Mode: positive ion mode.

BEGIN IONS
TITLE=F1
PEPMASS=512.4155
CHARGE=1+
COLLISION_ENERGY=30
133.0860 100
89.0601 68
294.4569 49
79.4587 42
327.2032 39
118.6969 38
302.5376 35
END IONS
Likely formula C26H54O8 ([M+NH4]+, ion C26H58NO8+). The spectrum may be mixed. RT = 12.1 min

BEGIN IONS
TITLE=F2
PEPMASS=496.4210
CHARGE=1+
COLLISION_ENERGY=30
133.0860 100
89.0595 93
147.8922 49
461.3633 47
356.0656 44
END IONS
Likely formula C26H54O7 ([M+NH4]+, ion C26H58NO7+). A better scan would help confirm this. (p = 0.85). RT = 12.1 min.
Chance of each structure for C26H54O7 [M+NH4]+: 3,6,9,12,15,18-Hexaoxadotriacontan-1-ol, CCCCCCCCCCCCCCOCCOCCOCCOCCOCCOCCO (28%) | CCCCCCCCCCCCC(C)OCCOCCOCCOCCOCCOCCO (in silico) (5%) | something else (67%)

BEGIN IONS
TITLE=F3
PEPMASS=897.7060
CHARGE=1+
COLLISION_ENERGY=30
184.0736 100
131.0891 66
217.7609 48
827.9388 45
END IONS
Tentatively the lipid PE 46:4 (C51H94NO8P, [M+NH4]+). Much of the strong signal is not assigned to this ion. RT = 12.1 min

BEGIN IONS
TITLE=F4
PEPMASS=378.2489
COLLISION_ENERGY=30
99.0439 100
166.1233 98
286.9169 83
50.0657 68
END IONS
Best ion formula, uncertain: C18H36NO7+. A better scan would help confirm this. (p = 0.76) The spectrum may be mixed. RT = 12.1 min.
Assigned peaks: 166.1233: C10H16NO+ | 99.0439: C5H7O2+

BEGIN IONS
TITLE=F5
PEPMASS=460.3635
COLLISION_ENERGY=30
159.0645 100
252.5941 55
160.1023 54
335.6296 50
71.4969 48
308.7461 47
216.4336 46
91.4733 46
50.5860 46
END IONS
Ion formula C25H50NO6+; adduct and structure open. A better scan would help confirm this. Much of the strong signal is not assigned to this ion. The spectrum may be mixed. RT = 12.1 min

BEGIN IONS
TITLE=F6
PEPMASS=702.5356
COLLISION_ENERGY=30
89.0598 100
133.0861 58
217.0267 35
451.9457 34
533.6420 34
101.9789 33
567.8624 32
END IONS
Best ion formula, uncertain: C35H76NO12+. RT = 12.1 min

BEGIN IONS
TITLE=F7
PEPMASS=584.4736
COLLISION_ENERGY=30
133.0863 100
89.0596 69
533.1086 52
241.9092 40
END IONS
Likely formula C30H62O9 ([M+NH4]+, ion C30H66NO9+). (p = 0.72). RT = 12.1 min.
Chance of each structure for C30H62O9 [M+NH4]+: CCCCCCCCCCCCCCOCCOCCOCCOCCOCCOCCOCCOCCO (29%) | CCCCCCCCOCCOCCOCCOCCOCCOCCOCCOCCOCCCCCC (4%) | CCCCCCCOCCOCCOCCOCCOCCOCCOCCOCCOCCCCCCC (4%) | something else (63%)
Assigned peaks: 133.0863: C6H13O3+ | 89.0596: C4H9O2+

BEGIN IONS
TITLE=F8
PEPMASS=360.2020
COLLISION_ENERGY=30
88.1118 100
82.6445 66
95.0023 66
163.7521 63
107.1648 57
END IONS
Best ion formula, uncertain: C17H30NO7+. Another ion of the same compound would help confirm this. Much of the strong signal is not assigned to this ion. The spectrum may be mixed. RT = 12.1 min

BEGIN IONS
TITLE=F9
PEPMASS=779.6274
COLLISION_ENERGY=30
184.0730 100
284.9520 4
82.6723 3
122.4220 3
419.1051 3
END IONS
Best ion formula, uncertain: C42H88N2O8P+. Class: Glycerophospholipids. (p = 0.74). RT = 12.1 min.
Assigned peaks: 184.0730: C5H15NO4P+

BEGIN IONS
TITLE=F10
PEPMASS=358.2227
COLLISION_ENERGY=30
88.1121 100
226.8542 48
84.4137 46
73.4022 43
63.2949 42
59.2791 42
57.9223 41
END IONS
Best ion formula, uncertain: C18H32NO6+. Another ion of the same compound would help confirm this. Much of the strong signal is not assigned to this ion. RT = 12.1 min

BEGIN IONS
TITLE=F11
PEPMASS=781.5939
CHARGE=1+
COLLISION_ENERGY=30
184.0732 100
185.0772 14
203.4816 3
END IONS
Best ion formula, uncertain: C45H83NO7P+. RT = 12.1 min

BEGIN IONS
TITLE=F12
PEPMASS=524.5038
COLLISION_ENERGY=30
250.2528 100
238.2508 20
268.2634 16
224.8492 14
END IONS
Tentatively the lipid Cer 33:1;O2 (C33H65NO3, [M+H]+). (p = 0.65). RT = 12.1 min.
Assigned peaks: 268.2634: C17H34NO+ | 250.2528: C17H32N+

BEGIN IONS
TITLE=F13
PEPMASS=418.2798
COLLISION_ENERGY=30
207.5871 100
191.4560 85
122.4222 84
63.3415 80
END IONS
Best ion formula, uncertain: C21H40NO7+. A better scan would help confirm this. Much of the strong signal is not assigned to this ion. The spectrum may be mixed. RT = 12.1 min

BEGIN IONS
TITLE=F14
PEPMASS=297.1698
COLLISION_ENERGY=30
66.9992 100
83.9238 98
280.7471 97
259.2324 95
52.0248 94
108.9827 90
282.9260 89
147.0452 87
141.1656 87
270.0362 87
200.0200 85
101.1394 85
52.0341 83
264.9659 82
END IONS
Best ion formula, uncertain: C16H25O5+. Another ion of the same compound would help confirm this. Much of the strong signal is not assigned to this ion. The spectrum may be mixed. RT = 12.1 min

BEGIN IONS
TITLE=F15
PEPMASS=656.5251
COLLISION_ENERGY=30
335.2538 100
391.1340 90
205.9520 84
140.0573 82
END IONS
Best ion formula, uncertain: C41H70NO5+. A better scan would help confirm this. Much of the strong signal is not assigned to this ion. RT = 12.1 min

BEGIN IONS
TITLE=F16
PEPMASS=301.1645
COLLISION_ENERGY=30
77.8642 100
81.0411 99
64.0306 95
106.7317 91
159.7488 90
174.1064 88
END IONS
Best ion formula, uncertain: C15H25O6+. Another ion of the same compound would help confirm this. Much of the strong signal is not assigned to this ion. RT = 12.1 min

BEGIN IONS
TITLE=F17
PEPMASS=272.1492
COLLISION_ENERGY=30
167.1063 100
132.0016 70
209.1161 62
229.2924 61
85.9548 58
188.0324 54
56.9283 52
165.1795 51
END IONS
Ion formula C13H22NO5+; adduct and structure open. A better scan would help confirm this. Much of the strong signal is not assigned to this ion. RT = 12.1 min

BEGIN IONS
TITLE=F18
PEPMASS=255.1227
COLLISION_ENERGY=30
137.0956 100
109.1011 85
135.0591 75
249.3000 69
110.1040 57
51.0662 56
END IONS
Best ion formula, uncertain: C13H19O5+. A better scan would help confirm this. Much of the strong signal is not assigned to this ion. The spectrum may be mixed. RT = 12.1 min

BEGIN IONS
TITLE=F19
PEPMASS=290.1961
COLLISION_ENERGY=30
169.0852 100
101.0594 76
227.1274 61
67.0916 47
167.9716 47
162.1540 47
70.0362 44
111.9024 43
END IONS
Best ion formula, uncertain: C14H28NO5+. A better scan would help confirm this. Much of the strong signal is not assigned to this ion. The spectrum may be mixed. RT = 12.1 min

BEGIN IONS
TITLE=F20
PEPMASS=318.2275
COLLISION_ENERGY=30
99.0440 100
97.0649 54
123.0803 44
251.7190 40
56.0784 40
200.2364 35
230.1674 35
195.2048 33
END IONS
Best ion formula, uncertain: C16H32NO5+. A better scan would help confirm this. (p = 0.82) The spectrum may be mixed. RT = 12.2 min.
Assigned peaks: 200.2364: C13H30N+ | 123.0803: C8H11O+ | 99.0440: C5H7O2+ | 97.0649: C6H9O+

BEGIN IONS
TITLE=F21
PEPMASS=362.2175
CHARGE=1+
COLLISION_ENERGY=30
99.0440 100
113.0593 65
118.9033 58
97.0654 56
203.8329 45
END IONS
Best ion formula, uncertain: C17H32NO7+. (p = 0.71). RT = 12.2 min.
Chance of each structure for C17H28O7 [M+NH4]+: [6-oxo-6-(2-prop-2-enoyloxyethoxy)hexyl] 6-hydroxyhexanoate, C=CC(=O)OCCOC(=O)CCCCCOC(=O)CCCCCO (26%) | something else (74%)
Assigned peaks: 113.0593: C6H9O2+ | 99.0440: C5H7O2+ | 97.0654: C6H9O+

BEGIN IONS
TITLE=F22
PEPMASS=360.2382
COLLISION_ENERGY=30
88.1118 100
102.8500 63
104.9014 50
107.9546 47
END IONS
Best ion formula, uncertain: C18H34NO6+. Another ion of the same compound would help confirm this. Much of the strong signal is not assigned to this ion. The spectrum may be mixed. RT = 12.2 min

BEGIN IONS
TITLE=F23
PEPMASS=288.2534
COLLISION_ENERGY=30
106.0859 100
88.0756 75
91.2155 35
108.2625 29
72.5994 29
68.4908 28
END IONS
Ion formula C16H34NO3+; adduct and structure open. A better scan would help confirm this. (p = 0.98) The spectrum may be mixed. RT = 12.2 min.
Chance of each structure for C16H33NO3 [M+H]+: Lauryl diethanolamide, CCCCCCCCCCCC(=O)N(CCO)CCO (29%) | something else (71%)
Assigned peaks: 106.0859: C4H12NO2+ | 88.0756: C4H10NO+

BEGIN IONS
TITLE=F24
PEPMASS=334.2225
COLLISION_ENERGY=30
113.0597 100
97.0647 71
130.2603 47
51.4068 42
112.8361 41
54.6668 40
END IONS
Ion formula C16H32NO6+; adduct and structure open. A better scan would help confirm this. (p = 0.93) The spectrum may be mixed. RT = 12.2 min.
Assigned peaks: 113.0597: C6H9O2+ | 97.0647: C6H9O+

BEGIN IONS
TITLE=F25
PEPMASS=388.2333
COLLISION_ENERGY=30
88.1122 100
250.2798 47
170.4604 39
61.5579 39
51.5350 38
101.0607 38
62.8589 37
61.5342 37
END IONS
Best ion formula, uncertain: C19H34NO7+. Another ion of the same compound would help confirm this. Much of the strong signal is not assigned to this ion. The spectrum may be mixed. RT = 12.2 min

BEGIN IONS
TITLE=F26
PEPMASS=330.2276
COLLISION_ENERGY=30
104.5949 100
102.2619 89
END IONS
Best ion formula, uncertain: C17H32NO5+. A better scan would help confirm this. Much of the strong signal is not assigned to this ion. The spectrum may be mixed. RT = 12.2 min

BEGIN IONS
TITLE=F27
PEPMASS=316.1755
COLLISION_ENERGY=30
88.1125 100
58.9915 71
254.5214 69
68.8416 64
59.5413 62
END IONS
Best ion formula, uncertain: C15H26NO6+. A better scan would help confirm this. Much of the strong signal is not assigned to this ion. The spectrum may be mixed. RT = 12.2 min

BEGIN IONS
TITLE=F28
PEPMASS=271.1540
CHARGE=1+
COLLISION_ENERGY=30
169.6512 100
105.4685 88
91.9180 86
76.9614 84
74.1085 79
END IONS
Ion formula C14H23O5+; adduct and structure open. Another ion of the same compound would help confirm this. Much of the strong signal is not assigned to this ion. The spectrum may be mixed. RT = 12.2 min

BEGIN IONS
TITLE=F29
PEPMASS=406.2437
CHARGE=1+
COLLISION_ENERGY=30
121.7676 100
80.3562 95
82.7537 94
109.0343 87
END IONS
Best ion formula, uncertain: C19H36NO8+. A better scan would help confirm this. Much of the strong signal is not assigned to this ion. RT = 12.2 min

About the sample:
Organism or sample type: Caenorhabditis elegans
Mass spectrometer: Thermo Orbitrap ID-X Tribrid
Run details: genotype: osm-8(dr170) ptr-23(dr180) double mutant; material: whole worms (day 1 adults); medium: NGM plates with OP50, 51 mM NaCl; method: positive mode lipidomics, C18; time: day 1 adult; sample source: C.Elegans tissue
Data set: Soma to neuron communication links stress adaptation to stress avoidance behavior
